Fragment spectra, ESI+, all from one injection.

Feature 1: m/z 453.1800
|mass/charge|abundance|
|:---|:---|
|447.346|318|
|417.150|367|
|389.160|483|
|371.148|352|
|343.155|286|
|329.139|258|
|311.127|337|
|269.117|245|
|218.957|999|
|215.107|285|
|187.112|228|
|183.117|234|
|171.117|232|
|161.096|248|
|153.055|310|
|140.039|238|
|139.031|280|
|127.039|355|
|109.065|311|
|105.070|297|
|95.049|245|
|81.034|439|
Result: Small ions: 171.117 C13H15+, 153.055 C8H9O3+, 127.039 C6H7O3+, 109.065 C7H9O+, 105.070 C8H9+, 95.049 C6H7O+, 81.034 C5H5O+. No formula scored well. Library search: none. Retention time: 332 s.

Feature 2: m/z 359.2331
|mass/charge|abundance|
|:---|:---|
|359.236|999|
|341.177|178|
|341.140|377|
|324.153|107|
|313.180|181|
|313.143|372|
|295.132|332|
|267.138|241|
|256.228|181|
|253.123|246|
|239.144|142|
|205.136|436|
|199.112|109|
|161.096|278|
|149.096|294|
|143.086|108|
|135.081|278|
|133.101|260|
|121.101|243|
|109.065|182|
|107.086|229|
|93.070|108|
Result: Small ions: 149.096 C10H13O+, 143.086 C11H11+, 135.081 C9H11O+, 121.101 C9H13+, 109.065 C7H9O+, 107.086 C8H11+, 93.070 C7H9+. No formula scored well. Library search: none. Retention time: 329 s.

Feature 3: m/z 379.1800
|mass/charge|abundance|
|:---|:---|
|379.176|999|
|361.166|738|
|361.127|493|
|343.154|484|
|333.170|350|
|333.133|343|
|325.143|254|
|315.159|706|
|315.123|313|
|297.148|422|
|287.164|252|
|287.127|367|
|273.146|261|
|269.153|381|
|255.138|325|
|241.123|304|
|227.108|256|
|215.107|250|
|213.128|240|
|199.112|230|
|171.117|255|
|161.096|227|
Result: Small ions: 171.117 C13H15+. No formula scored well. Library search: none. Retention time: 326 s.

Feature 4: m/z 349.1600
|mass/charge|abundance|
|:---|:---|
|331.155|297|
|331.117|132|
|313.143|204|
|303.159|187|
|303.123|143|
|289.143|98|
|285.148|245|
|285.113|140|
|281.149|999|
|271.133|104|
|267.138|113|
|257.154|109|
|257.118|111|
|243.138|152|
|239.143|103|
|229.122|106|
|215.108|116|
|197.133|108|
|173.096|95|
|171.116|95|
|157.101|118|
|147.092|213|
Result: Small ions: 147.092 C9H11N2+. No formula scored well. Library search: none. Retention time: 316 s.

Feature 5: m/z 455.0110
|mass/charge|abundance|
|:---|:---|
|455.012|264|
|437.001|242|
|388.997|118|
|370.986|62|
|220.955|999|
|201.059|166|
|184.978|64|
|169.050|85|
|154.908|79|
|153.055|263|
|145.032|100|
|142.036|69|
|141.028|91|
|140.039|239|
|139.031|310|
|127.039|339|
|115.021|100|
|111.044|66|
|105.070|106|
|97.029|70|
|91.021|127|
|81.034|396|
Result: Mass differences fit H2O to 437.001. Small ions: 153.055 C8H9O3+, 127.039 C6H7O3+, 111.044 C6H7O2+, 105.070 C8H9+, 97.029 C5H5O2+, 81.034 C5H5O+. No formula scored well. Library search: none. Retention time: 323 s.

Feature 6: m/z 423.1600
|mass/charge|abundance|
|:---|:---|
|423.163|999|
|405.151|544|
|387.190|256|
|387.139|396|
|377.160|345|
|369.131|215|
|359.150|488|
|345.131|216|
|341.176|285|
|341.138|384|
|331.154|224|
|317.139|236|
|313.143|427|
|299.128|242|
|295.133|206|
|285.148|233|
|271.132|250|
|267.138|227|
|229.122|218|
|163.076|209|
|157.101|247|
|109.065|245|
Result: Probably not a sample metabolite as such: calcium adduct ion, CaC16H33NO7S+. This scan alone may not settle the call. Estimated probability 0.80. Retention time: 313 s.

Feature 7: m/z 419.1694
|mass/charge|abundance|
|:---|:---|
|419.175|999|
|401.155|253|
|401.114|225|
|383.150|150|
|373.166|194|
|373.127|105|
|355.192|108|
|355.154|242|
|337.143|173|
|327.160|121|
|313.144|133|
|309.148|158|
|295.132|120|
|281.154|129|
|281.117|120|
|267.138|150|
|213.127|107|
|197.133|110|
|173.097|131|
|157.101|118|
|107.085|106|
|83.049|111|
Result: Mass differences fit C2H6O to 373.127, CH2O2 + H2O to 355.154. Small ions: 107.085 C8H11+, 83.049 C5H7O+. No formula scored well. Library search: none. Retention time: 321 s.

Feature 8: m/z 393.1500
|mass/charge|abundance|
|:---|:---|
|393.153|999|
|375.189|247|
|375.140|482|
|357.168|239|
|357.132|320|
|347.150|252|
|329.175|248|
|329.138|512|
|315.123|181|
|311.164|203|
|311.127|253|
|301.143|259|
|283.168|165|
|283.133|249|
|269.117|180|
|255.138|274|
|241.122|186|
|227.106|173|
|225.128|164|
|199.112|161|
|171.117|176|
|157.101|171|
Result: Probably not a sample metabolite as such: calcium adduct ion, CaC15H31NO6S+. Estimated probability 0.52. Retention time: 328 s.

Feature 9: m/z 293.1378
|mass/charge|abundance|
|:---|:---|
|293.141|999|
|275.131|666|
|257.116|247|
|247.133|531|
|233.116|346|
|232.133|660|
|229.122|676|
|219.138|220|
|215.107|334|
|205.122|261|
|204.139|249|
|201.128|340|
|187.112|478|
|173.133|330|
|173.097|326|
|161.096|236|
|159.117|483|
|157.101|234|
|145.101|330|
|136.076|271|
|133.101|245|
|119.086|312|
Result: Mass differences fit 2 H2O to 257.116, CH2O2 to 247.133, C2H4O2 to 233.116, CH2O2 + H2O to 229.122. Small ions: 173.133 C13H17+, 159.117 C12H15+, 136.076 C8H10NO+, 119.086 C9H11+. No formula scored well. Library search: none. Retention time: 322 s.

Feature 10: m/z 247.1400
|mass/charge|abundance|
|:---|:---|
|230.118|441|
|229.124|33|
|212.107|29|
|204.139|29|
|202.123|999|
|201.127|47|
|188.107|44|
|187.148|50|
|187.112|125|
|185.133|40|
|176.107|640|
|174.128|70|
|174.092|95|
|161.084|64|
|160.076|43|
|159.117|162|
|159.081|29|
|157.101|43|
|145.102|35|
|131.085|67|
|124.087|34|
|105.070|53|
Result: Small ions: 174.128 C12H16N+, 105.070 C8H9+. No formula scored well. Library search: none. Retention time: 328 s.

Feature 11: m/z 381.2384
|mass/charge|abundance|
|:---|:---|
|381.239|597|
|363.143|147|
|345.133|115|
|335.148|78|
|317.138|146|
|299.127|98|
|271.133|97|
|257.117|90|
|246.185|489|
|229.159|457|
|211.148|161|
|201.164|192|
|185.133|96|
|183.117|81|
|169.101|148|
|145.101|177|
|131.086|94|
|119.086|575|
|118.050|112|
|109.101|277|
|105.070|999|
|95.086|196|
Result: Small ions: 169.101 C13H13+, 131.086 C10H11+, 119.086 C9H11+, 118.050 C4H8NO3+, 109.101 C8H13+, 105.070 C8H9+, 95.086 C7H11+. Tentative formulas, best first: C20H33N2O5+ (76% of fragment height). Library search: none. Retention time: 320 s.

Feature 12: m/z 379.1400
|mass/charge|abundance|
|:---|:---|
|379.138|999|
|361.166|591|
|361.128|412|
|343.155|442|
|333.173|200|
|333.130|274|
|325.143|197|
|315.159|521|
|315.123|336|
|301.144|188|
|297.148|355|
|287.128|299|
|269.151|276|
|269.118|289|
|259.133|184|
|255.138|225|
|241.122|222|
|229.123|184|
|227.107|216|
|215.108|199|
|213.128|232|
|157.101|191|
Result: Ion formula C19H23O8+; adduct and structure open. Estimated probability 0.98. Retention time: 313 s.
Fragment ions: 379.138: C19H23O8+ (precursor) | 361.128: C19H21O7+ (loss of H2O) | 315.123: C18H19O5+ (loss of CH2O2 + H2O) | 301.144: C18H21O4+ (loss of CH2O4) | 287.128: C17H19O4+ (loss of C2H4O4) | 259.133: C16H19O3+ | 255.138: C17H19O2+ | 241.122: C16H17O2+ | 229.123: C15H17O2+ | 227.107: C15H15O2+ | 213.128: C15H17O+

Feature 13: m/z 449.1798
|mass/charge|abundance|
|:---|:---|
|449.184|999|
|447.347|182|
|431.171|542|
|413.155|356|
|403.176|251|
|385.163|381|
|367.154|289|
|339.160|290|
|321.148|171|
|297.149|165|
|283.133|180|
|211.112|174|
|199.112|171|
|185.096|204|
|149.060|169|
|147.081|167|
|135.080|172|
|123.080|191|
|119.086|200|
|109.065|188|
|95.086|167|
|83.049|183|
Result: Mass differences fit H2O to 431.171, CH2O2 + H2O to 385.163. Small ions: 135.080 C9H11O+, 123.080 C8H11O+, 119.086 C9H11+, 109.065 C7H9O+, 95.086 C7H11+, 83.049 C5H7O+. No formula scored well. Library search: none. Retention time: 331 s.

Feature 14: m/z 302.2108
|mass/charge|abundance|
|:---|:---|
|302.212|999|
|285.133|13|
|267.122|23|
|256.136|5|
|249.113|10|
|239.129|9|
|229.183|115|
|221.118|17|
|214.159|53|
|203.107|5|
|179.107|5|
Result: Tentative formulas, best first: C19H28NO2+ (52% of fragment height). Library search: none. Retention time: 320 s.

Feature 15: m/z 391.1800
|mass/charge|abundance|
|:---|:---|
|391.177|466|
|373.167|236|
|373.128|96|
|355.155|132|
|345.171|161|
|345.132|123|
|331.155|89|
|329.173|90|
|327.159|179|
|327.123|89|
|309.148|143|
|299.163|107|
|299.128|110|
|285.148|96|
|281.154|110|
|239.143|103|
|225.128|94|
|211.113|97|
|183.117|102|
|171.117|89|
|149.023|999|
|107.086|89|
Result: Small ions: 171.117 C13H15+, 107.086 C8H11+. No formula scored well. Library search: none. Retention time: 333 s.

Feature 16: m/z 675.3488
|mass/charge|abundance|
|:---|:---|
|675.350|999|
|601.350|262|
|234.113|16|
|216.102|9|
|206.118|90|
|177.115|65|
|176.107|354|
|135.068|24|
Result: Mass differences fit C2H2O3 to 601.350. Tentative formulas, best first: C35H51N2O11+ (100% of fragment height). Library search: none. Retention time: 339 s.

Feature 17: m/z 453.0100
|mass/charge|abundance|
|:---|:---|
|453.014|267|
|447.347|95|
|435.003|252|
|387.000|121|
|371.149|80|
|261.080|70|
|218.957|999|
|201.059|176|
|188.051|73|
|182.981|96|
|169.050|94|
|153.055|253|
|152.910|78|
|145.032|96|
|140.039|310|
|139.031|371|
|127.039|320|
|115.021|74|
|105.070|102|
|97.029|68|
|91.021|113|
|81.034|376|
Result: Small ions: 169.050 C8H9O4+, 153.055 C8H9O3+, 127.039 C6H7O3+, 105.070 C8H9+, 97.029 C5H5O2+, 81.034 C5H5O+. No formula scored well. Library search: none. Retention time: 323 s.

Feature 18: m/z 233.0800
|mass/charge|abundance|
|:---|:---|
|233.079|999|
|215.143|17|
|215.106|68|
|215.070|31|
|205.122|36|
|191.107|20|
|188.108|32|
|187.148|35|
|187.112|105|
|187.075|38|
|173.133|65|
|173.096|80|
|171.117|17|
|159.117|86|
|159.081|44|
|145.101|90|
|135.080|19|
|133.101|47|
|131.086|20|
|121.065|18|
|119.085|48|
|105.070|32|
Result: Mass differences fit H2O to 215.070, CH2O2 to 187.075, C2H2O3 to 159.081. Small ions: 135.080 C9H11O+, 131.086 C10H11+, 121.065 C8H9O+, 119.085 C9H11+, 105.070 C8H9+. No formula scored well. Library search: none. Retention time: 342 s.

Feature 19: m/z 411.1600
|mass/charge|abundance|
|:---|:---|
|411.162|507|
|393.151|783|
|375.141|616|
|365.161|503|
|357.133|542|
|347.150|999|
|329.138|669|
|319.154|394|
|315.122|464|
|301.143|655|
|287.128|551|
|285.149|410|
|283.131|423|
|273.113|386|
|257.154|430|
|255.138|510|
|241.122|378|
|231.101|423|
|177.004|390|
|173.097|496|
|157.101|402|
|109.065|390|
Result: Reads as metal adduct ion. Estimated probability 0.66. Retention time: 323 s.

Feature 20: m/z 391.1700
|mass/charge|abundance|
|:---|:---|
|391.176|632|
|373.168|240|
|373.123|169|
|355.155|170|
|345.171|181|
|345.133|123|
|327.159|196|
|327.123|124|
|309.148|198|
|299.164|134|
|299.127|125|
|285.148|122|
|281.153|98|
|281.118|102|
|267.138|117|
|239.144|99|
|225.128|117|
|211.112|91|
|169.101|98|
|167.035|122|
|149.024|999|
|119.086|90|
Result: Probably not a sample metabolite as such: calcium adduct ion, CaC16H33NO5S+. Estimated probability 0.53. Retention time: 327 s.

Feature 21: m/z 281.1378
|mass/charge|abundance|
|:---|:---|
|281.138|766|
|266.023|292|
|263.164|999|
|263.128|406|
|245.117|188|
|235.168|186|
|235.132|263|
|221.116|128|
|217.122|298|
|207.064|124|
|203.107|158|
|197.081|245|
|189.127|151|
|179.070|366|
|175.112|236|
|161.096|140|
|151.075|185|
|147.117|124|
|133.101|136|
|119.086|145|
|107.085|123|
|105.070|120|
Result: Likely formula C15H20O5 ([M+H]+, ion C15H21O5+). Estimated probability 0.87. Retention time: 334 s.
Fragment ions: 281.138: C15H21O5+ (precursor) | 263.128: C15H19O4+ (loss of H2O) | 245.117: C15H17O3+ (loss of 2 H2O) | 221.116: C13H17O3+ (loss of C2H4O2) | 217.122: C14H17O2+ (loss of CH2O2 + H2O) | 207.064: C11H11O4+ (loss of C4H10O) | 203.107: C13H15O2+ (loss of C2H6O3) | 197.081: C10H13O4+ (loss of C5H8O) | 189.127: C13H17O+ (loss of C2H4O4) | 179.070: C10H11O3+ | 175.112: C12H15O+ | 161.096: C11H13O+ | 151.075: C9H11O2+ | 147.117: C11H15+ | 119.086: C9H11+ | 107.085: C8H11+ | 105.070: C8H9+

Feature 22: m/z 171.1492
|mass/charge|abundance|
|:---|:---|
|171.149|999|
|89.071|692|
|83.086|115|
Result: Likely formula C9H18N2O ([M+H]+, ion C9H19N2O+). Estimated probability 0.93. Retention time: 328 s.
Chance of each structure for C9H18N2O [M+H]+: 2-amino-N-cyclohexylpropanamide, CC(N)C(=O)NC1CCCCC1, p=0.08 | 2-(methylamino)-N-(1-methylcyclopentyl)acetamide, CNCC(=O)NC1(C)CCCC1, p=0.04 | 1-Cyclohexyl-3-ethylurea, CCNC(=O)NC1CCCCC1, p=0.04 | something else, p=0.84
Fragment ions: 171.149: C9H19N2O+ (precursor) | 89.071: C3H9N2O+ (loss of C6H10) | 83.086: C6H11+ (loss of C3H8N2O)

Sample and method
Source given for the study: environmental samples
Mass spectrometer: Q Exactive
Study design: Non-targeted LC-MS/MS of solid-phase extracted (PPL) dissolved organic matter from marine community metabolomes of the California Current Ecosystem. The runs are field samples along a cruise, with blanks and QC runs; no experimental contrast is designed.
Latitude and longitude as deposited: 34.85 N, 121.54 W
Material: seawater dissolved organic matter
Extract: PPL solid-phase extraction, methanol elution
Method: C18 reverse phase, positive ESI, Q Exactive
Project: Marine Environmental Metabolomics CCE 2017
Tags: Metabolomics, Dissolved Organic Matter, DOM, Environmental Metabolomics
